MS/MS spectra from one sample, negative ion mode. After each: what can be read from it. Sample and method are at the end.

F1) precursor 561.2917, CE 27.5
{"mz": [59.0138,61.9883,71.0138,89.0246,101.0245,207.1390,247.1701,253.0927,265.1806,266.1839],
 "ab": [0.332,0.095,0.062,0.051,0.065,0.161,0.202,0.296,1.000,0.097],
 "ann": ["C2H3O2-","","C3H3O2-","C3H5O3-","C4H5O3-","C13H19O2-","C16H23O2-","C9H17O8-","C16H25O3-",""]}
Interpretation: A weak lead: MGMG 16:3;O, C25H42O10, [M+CH3COO]-.

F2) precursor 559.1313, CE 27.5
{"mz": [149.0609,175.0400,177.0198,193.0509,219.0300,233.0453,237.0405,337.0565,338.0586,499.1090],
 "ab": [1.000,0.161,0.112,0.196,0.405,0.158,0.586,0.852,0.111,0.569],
 "ann": ["C9H9O2-","C10H7O3-","C9H5O4-","C10H9O4-","C11H7O5-","C12H9O5-","C11H9O6-","C15H13O9-","","C21H23O14-"]}
Interpretation: Ion formula probably C23H27O16-.

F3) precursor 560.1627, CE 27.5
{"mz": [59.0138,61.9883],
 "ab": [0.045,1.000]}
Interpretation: Candidate ion formulas, none certain: C23H30NO15- 0.67. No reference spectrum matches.

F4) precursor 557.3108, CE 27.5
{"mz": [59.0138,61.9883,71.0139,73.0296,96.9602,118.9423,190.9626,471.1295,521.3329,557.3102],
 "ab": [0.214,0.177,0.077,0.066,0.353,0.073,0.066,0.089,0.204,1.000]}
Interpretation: Ion formula probably C32H45O8-.

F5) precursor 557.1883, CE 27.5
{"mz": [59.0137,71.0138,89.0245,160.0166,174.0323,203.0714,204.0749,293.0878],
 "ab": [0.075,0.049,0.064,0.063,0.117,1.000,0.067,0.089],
 "ann": ["C2H3O2-","C3H3O2-","C3H5O3-","","C10H6O3-•","C12H11O3-","","C11H17O9-"]}
Interpretation: Ion formula probably C25H33O14-.

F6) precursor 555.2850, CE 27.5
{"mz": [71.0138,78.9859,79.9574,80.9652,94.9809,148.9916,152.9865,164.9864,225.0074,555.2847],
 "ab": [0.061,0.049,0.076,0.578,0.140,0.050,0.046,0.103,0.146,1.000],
 "ann": ["C3H3O2-","CH3O2S-","","HO3S-","CH3O3S-","C4H5O4S-","C3H5O5S-","C4H5O5S-","C6H9O7S-","precursor"]}
Interpretation: A weak lead: SQMG 16:0, C25H48O11S, [M-H]-.

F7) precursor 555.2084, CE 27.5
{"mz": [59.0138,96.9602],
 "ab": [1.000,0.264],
 "ann": ["C2H3O2-",""]}
Interpretation: Ion formula probably C26H35O13-.

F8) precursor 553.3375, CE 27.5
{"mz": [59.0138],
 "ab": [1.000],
 "ann": ["C2H3O2-"]}
Interpretation: Ion formula probably C30H49O9-.

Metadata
Organism listed for the study: Coriandrum sativum
MS platform: Q Exactive
Title: Reference metabolome of Coriandrum sativum, several tissues, redundant spectra removed
